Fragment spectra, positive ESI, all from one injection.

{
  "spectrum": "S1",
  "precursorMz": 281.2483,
  "data": [[81.0690,10,"C6H9+"],[83.0852,26,"C6H11+ (C12H22O2 lost)"],[93.0692,14,"C7H9+ (C11H24O2 lost)"],[95.0844,20,"C7H11+ (C11H22O2 lost)"],[97.0631,10],[97.1007,63,"C7H13+ (C11H20O2 lost)"],[107.0862,14,"C8H11+ (C10H22O2 lost)"],[109.0998,19,"C8H13+ (C10H20O2 lost)"],[111.1162,62,"C8H15+ (C10H18O2 lost)"],[123.1158,21,"C9H15+ (C9H18O2 lost)"],[125.1315,20,"C9H17+ (C9H16O2 lost)"],[133.1006,23,"C10H13+ (C8H20O2 lost)"],[135.1166,12,"C10H15+ (C8H18O2 lost)"],[137.1319,15,"C10H17+ (C8H16O2 lost)"],[139.1489,19,"C10H19+ (C8H14O2 lost)"],[147.1144,17],[151.1107,14,"C10H15O+ (C8H18O lost)"],[161.1317,23],[165.1282,23,"C11H17O+ (C7H16O lost)"],[165.1628,12,"C12H21+ (C6H12O2 lost)"],[167.1433,11,"C11H19O+ (C7H14O lost)"],[175.1473,20],[179.1425,12,"C12H19O+ (C6H14O lost)"],[179.1780,16,"C13H23+ (C5H10O2 lost)"],[185.1517,13],[189.1635,15],[193.1590,17,"C13H21O+ (C5H12O lost)"],[197.1516,10],[207.1759,13,"C14H23O+ (C4H10O lost)"],[211.1688,12,"C13H23O2+ (C5H10 lost)"],[221.2234,12],[245.2261,57,"C18H29+ (2 H2O lost)"],[246.2301,10],[263.2371,100,"C18H31O+ (H2O lost)"],[264.2419,19],[281.2464,44,"precursor"]]
}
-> Ion C18H33O2+, likely [M+H]+ of C18H32O2; structure open. Class: Fatty Acyls. Confidence 0.83. Retention 7.6 min.

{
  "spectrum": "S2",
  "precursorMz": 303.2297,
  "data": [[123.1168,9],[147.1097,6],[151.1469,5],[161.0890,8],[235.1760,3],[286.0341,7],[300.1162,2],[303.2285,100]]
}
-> Composition C18H32NaO2+; not identified further. Another ion of the same compound would help confirm this. Retention 7.6 min.

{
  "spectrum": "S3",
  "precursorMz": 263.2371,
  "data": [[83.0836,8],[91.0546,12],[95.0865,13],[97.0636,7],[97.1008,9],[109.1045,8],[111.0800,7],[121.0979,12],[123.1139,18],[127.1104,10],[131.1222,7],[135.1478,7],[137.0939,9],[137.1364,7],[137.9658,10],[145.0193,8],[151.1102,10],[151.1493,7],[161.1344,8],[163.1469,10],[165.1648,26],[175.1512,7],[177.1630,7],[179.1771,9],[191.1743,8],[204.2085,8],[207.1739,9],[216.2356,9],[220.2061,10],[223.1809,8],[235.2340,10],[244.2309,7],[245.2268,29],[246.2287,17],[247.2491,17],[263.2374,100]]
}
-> Composition C18H31O+; not identified further. Retention 7.6 min.

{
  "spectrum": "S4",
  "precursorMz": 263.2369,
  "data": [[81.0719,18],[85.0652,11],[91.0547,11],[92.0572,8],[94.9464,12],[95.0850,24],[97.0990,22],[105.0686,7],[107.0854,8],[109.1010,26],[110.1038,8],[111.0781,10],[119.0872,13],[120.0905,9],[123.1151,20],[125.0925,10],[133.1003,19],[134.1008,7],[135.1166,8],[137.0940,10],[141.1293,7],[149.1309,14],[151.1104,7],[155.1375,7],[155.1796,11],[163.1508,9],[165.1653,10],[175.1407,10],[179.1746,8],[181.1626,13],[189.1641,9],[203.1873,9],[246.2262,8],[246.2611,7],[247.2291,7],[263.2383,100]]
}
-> Composition C18H31O+; not identified further. Retention 7.7 min.

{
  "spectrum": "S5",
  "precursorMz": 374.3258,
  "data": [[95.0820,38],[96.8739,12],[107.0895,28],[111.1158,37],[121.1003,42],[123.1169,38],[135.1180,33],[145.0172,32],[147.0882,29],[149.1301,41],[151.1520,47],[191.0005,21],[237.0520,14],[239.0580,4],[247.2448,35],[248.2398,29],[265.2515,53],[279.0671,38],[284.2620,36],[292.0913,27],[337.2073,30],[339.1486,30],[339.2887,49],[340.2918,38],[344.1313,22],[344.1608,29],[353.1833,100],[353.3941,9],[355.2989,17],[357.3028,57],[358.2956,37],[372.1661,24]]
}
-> Ion formula probably C21H44NO4+. Much of the strong signal is not assigned to this ion. Retention 7.7 min.

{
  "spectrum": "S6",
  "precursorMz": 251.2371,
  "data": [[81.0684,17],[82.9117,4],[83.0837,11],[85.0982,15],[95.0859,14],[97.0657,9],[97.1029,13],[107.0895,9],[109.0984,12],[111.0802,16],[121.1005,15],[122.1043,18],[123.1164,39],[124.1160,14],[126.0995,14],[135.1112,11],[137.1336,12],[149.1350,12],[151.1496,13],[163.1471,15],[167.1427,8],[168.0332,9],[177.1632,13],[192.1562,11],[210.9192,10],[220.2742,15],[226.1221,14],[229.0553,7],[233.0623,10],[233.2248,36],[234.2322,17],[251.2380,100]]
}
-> Composition C17H31O+; not identified further. Retention 7.7 min.

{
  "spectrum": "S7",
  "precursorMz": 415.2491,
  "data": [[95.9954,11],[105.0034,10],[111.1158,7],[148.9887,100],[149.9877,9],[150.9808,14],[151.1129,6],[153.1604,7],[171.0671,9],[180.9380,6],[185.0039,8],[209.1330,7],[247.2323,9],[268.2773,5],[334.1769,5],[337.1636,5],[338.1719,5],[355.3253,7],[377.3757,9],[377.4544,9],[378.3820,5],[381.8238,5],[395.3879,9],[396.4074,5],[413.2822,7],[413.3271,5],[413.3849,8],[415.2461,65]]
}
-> Fragments with one fitting formula: 151.1129 C10H15O+, 111.1158 C8H15+. Retention 7.8 min.

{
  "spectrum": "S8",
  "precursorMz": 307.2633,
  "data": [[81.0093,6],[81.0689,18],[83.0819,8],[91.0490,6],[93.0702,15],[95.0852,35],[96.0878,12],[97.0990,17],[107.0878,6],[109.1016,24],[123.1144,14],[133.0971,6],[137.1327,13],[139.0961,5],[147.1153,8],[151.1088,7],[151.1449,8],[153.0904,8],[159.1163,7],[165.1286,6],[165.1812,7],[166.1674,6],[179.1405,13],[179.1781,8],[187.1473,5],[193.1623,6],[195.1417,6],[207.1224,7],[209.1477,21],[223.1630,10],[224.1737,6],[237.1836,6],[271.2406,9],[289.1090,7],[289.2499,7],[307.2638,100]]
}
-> Composition C20H35O2+; not identified further. Retention 7.8 min.

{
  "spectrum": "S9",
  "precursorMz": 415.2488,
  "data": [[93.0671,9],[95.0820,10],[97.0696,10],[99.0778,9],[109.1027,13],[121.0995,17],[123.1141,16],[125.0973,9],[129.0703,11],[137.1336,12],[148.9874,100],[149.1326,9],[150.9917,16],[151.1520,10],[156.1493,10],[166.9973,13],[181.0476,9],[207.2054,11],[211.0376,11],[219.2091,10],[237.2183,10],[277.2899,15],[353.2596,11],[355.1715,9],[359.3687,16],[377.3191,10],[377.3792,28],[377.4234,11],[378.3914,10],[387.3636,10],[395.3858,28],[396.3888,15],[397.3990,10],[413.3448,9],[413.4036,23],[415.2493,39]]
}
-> Fragments with one fitting formula: 149.1326 C11H17+, 137.1336 C10H17+, 129.0703 C10H9+, 125.0973 C8H13O+. Retention 7.8 min.

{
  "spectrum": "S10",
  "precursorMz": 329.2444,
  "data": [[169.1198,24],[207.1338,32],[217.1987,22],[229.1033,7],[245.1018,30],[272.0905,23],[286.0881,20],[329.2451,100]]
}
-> Composition C20H34NaO2+; not identified further. Another ion of the same compound would help confirm this. Retention 7.8 min.

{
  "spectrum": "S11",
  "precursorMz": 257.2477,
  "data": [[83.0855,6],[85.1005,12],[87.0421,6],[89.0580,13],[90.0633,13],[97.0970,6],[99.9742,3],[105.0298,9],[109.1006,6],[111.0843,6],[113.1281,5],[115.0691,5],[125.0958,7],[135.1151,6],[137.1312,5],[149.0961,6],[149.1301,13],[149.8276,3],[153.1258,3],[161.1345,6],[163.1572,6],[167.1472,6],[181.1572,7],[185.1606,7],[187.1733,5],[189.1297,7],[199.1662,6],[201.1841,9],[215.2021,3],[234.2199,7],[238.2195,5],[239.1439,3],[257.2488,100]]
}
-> Ion formula probably C16H33O2+. Retention 7.8 min.

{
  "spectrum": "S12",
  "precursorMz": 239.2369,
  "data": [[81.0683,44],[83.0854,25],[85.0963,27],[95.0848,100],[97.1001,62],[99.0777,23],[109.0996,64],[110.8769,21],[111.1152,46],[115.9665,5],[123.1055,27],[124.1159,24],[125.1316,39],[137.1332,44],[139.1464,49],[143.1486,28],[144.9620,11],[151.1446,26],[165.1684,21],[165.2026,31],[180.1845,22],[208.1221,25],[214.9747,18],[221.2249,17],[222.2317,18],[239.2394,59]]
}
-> Precursor loses H2O to 221.2249. Fragments with one fitting formula: 137.1332 C10H17+, 125.1316 C9H17+, 97.1001 C7H13+, 83.0854 C6H11+. Retention 7.8 min.

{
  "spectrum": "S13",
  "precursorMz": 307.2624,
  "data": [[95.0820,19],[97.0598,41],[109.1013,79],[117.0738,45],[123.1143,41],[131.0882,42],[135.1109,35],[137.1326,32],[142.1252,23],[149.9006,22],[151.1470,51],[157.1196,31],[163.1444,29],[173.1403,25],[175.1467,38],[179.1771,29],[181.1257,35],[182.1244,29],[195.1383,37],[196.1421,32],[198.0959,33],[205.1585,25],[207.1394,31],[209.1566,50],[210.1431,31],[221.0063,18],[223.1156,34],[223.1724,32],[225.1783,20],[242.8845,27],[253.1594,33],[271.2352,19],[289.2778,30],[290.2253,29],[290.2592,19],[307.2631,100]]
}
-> Composition C20H35O2+; not identified further. Much of the strong signal is not assigned to this ion. Retention 7.9 min.

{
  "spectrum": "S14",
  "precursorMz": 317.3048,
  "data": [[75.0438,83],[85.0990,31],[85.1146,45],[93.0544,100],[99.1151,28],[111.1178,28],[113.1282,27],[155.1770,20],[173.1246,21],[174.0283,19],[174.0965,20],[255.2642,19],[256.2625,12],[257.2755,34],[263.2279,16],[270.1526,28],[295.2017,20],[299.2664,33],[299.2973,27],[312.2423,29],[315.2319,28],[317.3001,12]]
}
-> Tentatively the lipid MG O-16:0 (C19H40O3, [M+H]+). Much of the strong signal is not assigned to this ion. Retention 7.9 min.

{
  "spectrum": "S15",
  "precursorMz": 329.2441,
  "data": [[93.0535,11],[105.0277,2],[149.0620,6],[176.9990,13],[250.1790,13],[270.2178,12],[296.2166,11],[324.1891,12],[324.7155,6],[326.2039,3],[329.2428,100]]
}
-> Ion formula probably C20H34NaO2+. Another ion of the same compound would help confirm this. Retention 7.9 min.

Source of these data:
Organism listed for the study: Homo sapiens
Instrument: maXis
Preparation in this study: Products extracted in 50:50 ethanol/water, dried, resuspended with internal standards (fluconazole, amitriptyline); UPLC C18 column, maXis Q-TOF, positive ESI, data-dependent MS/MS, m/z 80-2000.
Method: UPLC-Q-TOF maXis positive mode
Material: personal beauty product
Title: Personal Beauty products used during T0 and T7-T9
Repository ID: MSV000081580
